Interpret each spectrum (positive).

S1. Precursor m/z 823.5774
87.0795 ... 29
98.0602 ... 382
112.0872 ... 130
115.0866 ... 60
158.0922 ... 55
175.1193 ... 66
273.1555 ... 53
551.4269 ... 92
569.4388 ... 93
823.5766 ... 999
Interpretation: Fragments with one fitting formula: 158.0922 C6H12N3O2+, 115.0866 C5H11N2O+, 98.0602 C5H8NO+. Retention time: 4.9 min.

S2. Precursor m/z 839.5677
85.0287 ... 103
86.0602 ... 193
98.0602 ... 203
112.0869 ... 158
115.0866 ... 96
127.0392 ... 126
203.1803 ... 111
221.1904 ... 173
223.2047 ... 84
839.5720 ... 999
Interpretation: Fragments with one fitting formula: 127.0392 C6H7O3+, 115.0866 C5H11N2O+, 112.0869 C5H10N3+, 98.0602 C5H8NO+, 86.0602 C4H8NO+, 85.0287 C4H5O2+. Retention time: 4.9 min.

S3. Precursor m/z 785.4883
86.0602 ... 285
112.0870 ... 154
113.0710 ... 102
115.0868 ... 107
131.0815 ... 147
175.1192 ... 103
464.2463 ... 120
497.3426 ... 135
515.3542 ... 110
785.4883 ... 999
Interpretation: Ion formula probably C35H65N10O10+. (p = 0.58). Retention time: 5.0 min.
Fragment ions: 86.0602 = C4H8NO+; 112.0870 = C5H10N3+; 113.0710 = C5H9N2O+; 115.0868 = C5H11N2O+; 131.0815 = C5H11N2O2+; 175.1192 = C6H15N4O2+; 464.2463 = C17H34N7O8+; 785.4883 = C35H65N10O10+ precursor

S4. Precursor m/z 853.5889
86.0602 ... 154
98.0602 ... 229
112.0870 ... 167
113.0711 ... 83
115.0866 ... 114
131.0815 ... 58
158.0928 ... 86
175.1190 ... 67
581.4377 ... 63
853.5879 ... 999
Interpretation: Ion formula probably C42H86NaO15+. This ion alone may not settle the call. Retention time: 5.0 min.

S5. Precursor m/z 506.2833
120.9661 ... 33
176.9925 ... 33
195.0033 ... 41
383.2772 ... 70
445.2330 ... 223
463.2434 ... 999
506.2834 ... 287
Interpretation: Ion formula probably C22H46NNaO8P+. (p = 0.76). Retention time: 5.0 min.
Fragment ions: 195.0033 = C3H9NaO6P+; 383.2772 = C20H40NaO5+; 445.2330 = C20H39NaO7P+ (C2H7NO lost); 463.2434 = C20H41NaO8P+ (C2H5N lost); 506.2834 = C22H46NNaO8P+ precursor

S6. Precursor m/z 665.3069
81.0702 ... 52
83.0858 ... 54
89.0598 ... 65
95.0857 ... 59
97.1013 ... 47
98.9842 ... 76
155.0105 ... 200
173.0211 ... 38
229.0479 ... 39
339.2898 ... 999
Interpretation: Fragments with one fitting formula: 95.0857 C7H11+, 89.0598 C4H9O2+, 83.0858 C6H11+, 81.0702 C6H9+. Retention time: 5.0 min.

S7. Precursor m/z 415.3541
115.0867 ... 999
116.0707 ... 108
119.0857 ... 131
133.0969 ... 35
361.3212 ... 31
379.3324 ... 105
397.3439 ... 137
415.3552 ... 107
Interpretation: C23H47N2O4+; most likely C23H46N2O4 as [M+H]+. No structure assigned. Likely class: Carboxylic acids and derivatives. (p = 0.99). Retention time: 5.1 min.
Ranked candidates for C23H46N2O4 [M+H]+: 3-hydroxyoctadecanoyl ornithine, CCCCCCCCCCCCCCCC(O)CC(=O)NC(CCCN)C(=O)O, p=0.11; something else, p=0.89
Fragment ions: 115.0867 = C5H11N2O+; 116.0707 = C5H10NO2+; 119.0857 = C9H11+; 379.3324 = C23H43N2O2+ (2 H2O lost); 397.3439 = C23H45N2O3+ (H2O lost); 415.3552 = C23H47N2O4+ precursor

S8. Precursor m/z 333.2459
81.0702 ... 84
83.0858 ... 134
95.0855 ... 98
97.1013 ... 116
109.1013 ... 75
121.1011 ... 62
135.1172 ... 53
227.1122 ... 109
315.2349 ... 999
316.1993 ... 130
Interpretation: Ranked ion formulas (unconfirmed): C18H37O3S+, score 0.89. Top candidate: [M+H]+ of C18H36O3S. Under C18H37O3S+: assigned ions: 315.2349 C18H35O2S+, 135.1172 C10H15+, 121.1011 C9H13+, 109.1013 C8H13+, 97.1013 C7H13+, 95.0855 C7H11+, 83.0858 C6H11+, 81.0702 C6H9+. Losses from the precursor: H2O to 315.2349. Retention time: 5.1 min.

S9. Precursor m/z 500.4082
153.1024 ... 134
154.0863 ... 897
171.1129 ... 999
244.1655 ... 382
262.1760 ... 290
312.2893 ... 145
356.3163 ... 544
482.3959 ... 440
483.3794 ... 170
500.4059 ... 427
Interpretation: Ranked ion formulas (unconfirmed): C27H54N3O5+, score 0.86. Top candidate: [M+H]+ of C27H53N3O5. Under C27H54N3O5+: fragment formulas: 483.3794 C27H51N2O5+, 482.3959 C27H52N3O4+, 356.3163 C21H42NO3+, 312.2893 C19H38NO2+, 262.1760 C11H24N3O4+, 244.1655 C11H22N3O3+, 171.1129 C8H15N2O2+, 154.0863 C8H12NO2+, 153.1024 C8H13N2O+. Losses from the precursor: H2O to 482.3959. Retention time: 5.1 min.

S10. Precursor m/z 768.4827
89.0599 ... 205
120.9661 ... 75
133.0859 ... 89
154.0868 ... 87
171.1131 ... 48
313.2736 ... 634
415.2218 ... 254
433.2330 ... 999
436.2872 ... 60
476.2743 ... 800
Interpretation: Fragments with one fitting formula: 154.0868 C8H12NO2+, 89.0599 C4H9O2+. Retention time: 5.1 min.

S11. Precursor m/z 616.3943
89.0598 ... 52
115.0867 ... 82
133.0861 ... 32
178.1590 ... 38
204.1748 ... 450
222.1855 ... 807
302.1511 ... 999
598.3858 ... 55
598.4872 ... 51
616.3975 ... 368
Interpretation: Ranked ion formulas (unconfirmed): C34H54N3O7+, score 0.13. Fragments with one fitting formula: 115.0867 C5H11N2O+, 89.0598 C4H9O2+. Retention time: 5.2 min.

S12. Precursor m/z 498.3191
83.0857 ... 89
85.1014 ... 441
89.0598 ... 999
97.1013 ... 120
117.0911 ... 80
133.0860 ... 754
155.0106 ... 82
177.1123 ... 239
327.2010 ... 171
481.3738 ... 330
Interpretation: Ion formula probably C23H49NO8P+. (p = 0.81). Retention time: 5.2 min.
Fragment ions: 83.0857 = C6H11+; 85.1014 = C6H13+; 89.0598 = C4H9O2+; 97.1013 = C7H13+; 117.0911 = C6H13O2+; 133.0860 = C6H13O3+; 155.0106 = C3H8O5P+; 177.1123 = C8H17O4+

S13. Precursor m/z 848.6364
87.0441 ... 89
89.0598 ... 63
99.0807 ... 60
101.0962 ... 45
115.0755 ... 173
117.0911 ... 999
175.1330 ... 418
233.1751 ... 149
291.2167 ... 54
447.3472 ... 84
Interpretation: [M+NH4]+ of C42H86O15, probably CC(O)COC(C)COC(C)COC(C)COC(C)COC(C)COC(C)COC(C)COC(C)COC(C)COC(C)COC(C)COC(C)COC(C)CO. Likely class: Organooxygen compounds. (p = 0.78). Retention time: 5.2 min.
Ranked candidates for C42H86O15 [M+NH4]+: CC(O)COC(C)COC(C)COC(C)COC(C)COC(C)COC(C)COC(C)COC(C)COC(C)COC(C)COC(C)COC(C)COC(C)CO, p=0.78; something else, p=0.22
Fragment ions: 87.0441 = C4H7O2+; 89.0598 = C4H9O2+ from *COC(C)CO; 99.0807 = C6H11O+; 101.0962 = C6H13O+; 115.0755 = C6H11O2+; 117.0911 = C6H13O2+; 175.1330 = C9H19O3+; 233.1751 = C12H25O4+; 291.2167 = C15H31O5+; 447.3472 = C28H47O4+

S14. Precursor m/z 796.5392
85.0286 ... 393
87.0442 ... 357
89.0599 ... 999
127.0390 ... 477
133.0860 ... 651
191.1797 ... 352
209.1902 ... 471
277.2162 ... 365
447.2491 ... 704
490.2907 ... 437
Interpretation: Composition C40H78NO14+; not identified further. Likely class: Benzene and substituted derivatives. This scan alone may not settle the call. (p = 0.96). Retention time: 5.2 min.
Fragment ions: 85.0286 = C4H5O2+; 87.0442 = C4H7O2+; 89.0599 = C4H9O2+; 127.0390 = C6H7O3+; 133.0860 = C6H13O3+; 191.1797 = C14H23+; 209.1902 = C14H25O+; 277.2162 = C18H29O2+; 447.2491 = C21H37NO9+•

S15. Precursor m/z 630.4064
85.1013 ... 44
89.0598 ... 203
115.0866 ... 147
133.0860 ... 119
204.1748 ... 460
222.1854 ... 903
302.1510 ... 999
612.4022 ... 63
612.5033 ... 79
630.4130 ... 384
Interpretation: Fragments with one fitting formula: 115.0866 C5H11N2O+, 89.0598 C4H9O2+. Retention time: 5.3 min.

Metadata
Source: Amycolatopsis
Acquired on: Q-Exactive
Study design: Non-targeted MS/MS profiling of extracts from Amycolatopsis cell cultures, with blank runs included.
Preparation in this study: Cell culture extracts analysed by LC-MS/MS on a Q-Exactive instrument.
Material: cell culture extract
Method: Q-Exactive LC-MS/MS
Title: Amycolatopsis Extracts
Repository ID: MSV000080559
